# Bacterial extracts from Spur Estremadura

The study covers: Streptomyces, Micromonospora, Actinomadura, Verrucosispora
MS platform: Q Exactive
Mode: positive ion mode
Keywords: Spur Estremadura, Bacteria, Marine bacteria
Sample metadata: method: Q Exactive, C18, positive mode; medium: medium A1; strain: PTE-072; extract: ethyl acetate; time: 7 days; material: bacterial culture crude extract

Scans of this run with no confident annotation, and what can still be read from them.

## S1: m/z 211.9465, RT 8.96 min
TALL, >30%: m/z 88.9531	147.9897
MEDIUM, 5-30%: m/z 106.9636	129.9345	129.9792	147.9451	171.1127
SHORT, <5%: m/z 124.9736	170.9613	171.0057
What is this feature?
Reads as inorganic or metal-containing ion. Confidence 0.80.

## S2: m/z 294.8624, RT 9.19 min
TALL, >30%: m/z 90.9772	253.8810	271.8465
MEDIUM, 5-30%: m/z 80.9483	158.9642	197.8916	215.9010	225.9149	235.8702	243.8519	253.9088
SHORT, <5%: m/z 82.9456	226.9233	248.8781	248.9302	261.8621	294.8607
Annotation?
Reads as inorganic or metal-containing ion. Confidence 0.80.

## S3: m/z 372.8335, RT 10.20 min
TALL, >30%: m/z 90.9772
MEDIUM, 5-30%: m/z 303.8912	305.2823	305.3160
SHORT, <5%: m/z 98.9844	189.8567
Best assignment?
Reads as inorganic or metal-containing ion. This scan alone may not settle the call. Confidence 0.78.
